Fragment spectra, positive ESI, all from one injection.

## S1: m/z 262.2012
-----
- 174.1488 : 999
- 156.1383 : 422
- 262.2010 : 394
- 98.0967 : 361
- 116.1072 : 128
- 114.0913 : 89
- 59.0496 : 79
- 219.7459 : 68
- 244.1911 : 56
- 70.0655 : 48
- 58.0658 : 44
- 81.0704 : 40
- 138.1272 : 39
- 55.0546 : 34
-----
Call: C13H28NO4+; most likely C13H27NO4 as [M+H]+. No structure assigned. (p = 0.90). Observed at 0.4 min.
Annotated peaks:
58.0658 C3H8N+
59.0496 C3H7O+
70.0655 C4H8N+
98.0967 C6H12N+
114.0913 C6H12NO+
116.1072 C6H14NO+
156.1383 C9H18NO+
174.1488 C9H20NO2+
244.1911 C13H26NO3+
262.2010 precursor

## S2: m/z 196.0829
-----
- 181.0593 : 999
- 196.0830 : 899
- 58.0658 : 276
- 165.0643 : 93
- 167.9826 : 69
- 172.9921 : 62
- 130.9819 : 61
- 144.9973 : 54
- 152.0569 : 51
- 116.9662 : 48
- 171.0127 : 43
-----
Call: Tentative composition C7H10N5O2+. This spectrum alone may not be enough to confirm it. (p = 0.73). Observed at 0.4 min.
Annotated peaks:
58.0658 C3H8N+
152.0569 C5H6N5O+
181.0593 C6H7N5O2+•
196.0830 precursor

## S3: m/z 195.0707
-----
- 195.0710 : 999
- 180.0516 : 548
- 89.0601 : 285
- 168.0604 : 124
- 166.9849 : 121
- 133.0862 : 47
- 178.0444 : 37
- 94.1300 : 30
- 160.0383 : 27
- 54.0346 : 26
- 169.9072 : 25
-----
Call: Tentative composition C7H8N5O2+. What was isolated is the M+1 isotope of that ion. (p = 0.66). Observed at 0.5 min.

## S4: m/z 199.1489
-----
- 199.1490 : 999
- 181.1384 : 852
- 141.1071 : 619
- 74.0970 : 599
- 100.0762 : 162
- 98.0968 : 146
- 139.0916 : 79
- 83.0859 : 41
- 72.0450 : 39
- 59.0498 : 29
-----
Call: Losses from the precursor: H2O to 181.1384. Observed at 0.5 min.

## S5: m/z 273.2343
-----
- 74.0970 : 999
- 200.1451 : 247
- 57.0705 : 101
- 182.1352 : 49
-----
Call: By mass alone: 74.0970 C4H12N+, 57.0705 C4H9+. Observed at 0.6 min.

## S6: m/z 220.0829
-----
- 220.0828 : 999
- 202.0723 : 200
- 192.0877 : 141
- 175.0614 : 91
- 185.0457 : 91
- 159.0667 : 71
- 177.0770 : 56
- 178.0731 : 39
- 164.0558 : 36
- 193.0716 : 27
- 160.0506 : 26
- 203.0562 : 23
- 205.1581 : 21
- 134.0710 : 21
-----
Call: [M+H]+ of C9H9N5O2; probably 2-amino-6-propanoyl-3H-pteridin-4-one, CCC(=O)c1cnc2nc(N)[nH]c(=O)c2n1 or a near isomer. (p = 0.71). Observed at 1.2 min.
Ranked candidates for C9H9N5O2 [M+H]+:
0.47 2-amino-6-propanoyl-3H-pteridin-4-one, CCC(=O)c1cnc2nc(N)[nH]c(=O)c2n1
0.07 Nc1nc2n[nH]c(CC#CCO)c2c(=O)[nH]1
0.46 other
Annotated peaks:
134.0710 C7H8N3+
159.0667 C8H7N4+
160.0506 C8H6N3O+
175.0614 C8H7N4O+
177.0770 C8H9N4O+
178.0731 C7H8N5O+
185.0457 C9H5N4O+
192.0877 C8H10N5O+
202.0723 C9H8N5O+
203.0562 C9H7N4O2+
220.0828 precursor

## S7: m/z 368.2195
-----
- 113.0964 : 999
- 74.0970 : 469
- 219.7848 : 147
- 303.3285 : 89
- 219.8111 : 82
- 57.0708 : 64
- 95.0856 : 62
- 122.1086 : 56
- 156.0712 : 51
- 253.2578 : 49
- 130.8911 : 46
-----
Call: By mass alone: 113.0964 C7H13O+, 95.0856 C7H11+, 74.0970 C4H12N+. Formula candidates: C16H35NO6P+ 0.22. Observed at 1.7 min.

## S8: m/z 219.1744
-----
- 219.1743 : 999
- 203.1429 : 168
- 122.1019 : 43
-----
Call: Ion formula C15H23O+; adduct and structure open. This scan alone may not settle the call. (p = 0.97). Observed at 2.0 min.
Ranked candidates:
0.15 C=C1C=C(C(C)(C)C)C(=O)C(C(C)(C)C)=C1 as [M+H]+
0.10 3,5-Di-tert-butyl-4-hydroxybenzyl alcohol, CC(C)(C)c1cc(CO)cc(C(C)(C)C)c1O as [M+H-H2O]+
0.08 3,5-Di-tert-butylbenzaldehyde, CC(C)(C)c1cc(C=O)cc(C(C)(C)C)c1 as [M+H]+
0.67 other
Annotated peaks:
203.1429 C14H19O+
219.1743 precursor

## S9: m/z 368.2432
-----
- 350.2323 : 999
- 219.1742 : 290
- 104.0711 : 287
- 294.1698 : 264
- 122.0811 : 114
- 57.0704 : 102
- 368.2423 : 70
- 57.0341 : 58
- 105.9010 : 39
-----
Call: Ion formula C20H34NO5+; adduct and structure open. Observed at 2.5 min.

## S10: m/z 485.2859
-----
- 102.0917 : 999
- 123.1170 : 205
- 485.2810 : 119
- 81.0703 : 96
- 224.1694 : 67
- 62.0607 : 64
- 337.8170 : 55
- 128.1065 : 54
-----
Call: By mass alone: 123.1170 C9H15+, 102.0917 C5H12NO+, 81.0703 C6H9+, 62.0607 C2H8NO+. Observed at 2.7 min.

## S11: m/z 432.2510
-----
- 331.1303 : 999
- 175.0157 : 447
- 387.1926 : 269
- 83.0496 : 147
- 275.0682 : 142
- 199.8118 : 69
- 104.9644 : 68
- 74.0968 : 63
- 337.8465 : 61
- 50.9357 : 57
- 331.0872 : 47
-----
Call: By mass alone: 83.0496 C5H7O+, 74.0968 C4H12N+. Observed at 2.9 min.

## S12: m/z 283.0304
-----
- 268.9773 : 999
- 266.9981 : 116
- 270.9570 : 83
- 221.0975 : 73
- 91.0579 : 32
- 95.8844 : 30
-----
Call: Likely inorganic or metal-containing ion. (p = 0.80). Observed at 3.0 min.

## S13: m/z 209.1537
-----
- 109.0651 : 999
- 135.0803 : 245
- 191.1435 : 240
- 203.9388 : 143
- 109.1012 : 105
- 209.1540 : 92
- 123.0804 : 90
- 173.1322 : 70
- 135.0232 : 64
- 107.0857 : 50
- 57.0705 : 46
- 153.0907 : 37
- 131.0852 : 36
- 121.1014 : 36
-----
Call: C13H21O2+; most likely C13H20O2 as [M+H]+. No structure assigned. (p = 0.80). Observed at 3.0 min.
Annotated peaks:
57.0705 C4H9+
107.0857 C8H11+
109.0651 C7H9O+
109.1012 C8H13+
123.0804 C8H11O+
135.0803 C9H11O+
173.1322 C13H17+
191.1435 C13H19O+
209.1540 precursor

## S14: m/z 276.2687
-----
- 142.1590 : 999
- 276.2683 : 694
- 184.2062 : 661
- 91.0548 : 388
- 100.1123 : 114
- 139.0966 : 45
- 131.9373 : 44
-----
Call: [M]+ of C19H34N; best candidate, uncertain: Benzyl-tributylammonium, CCCC[N+](CCCC)(CCCC)Cc1ccccc1. (p = 0.59). Observed at 3.3 min.
Ranked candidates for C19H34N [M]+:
0.59 Benzyl-tributylammonium, CCCC[N+](CCCC)(CCCC)Cc1ccccc1
0.41 other
Annotated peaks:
91.0548 C7H7+
100.1123 C6H14N+
142.1590 C9H20N+
184.2062 C12H26N+
276.2683 precursor

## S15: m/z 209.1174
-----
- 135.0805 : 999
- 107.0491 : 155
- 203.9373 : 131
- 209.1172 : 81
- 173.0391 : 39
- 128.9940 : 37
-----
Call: C12H17O3+; most likely C12H16O3 as [M+H]+. No structure assigned. (p = 0.90). Observed at 3.3 min.
Annotated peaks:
107.0491 C7H7O+
135.0805 C9H11O+
209.1172 precursor

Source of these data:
Organism: Synechococcus elongatus
MS platform: Q Exactive HF
Study design: Pulldown of small molecules binding E. coli CutA from cell extracts of Synechococcus elongatus delta cutA or E. coli wild type. Extracts were incubated with CutA or without protein (control), then extracted with ethyl acetate and analysed by LC-MS.
Sample: extract: ethyl acetate, resuspended in 50% methanol; treatment: no protein control; material: cell extract; genotype: cutA knockout
Data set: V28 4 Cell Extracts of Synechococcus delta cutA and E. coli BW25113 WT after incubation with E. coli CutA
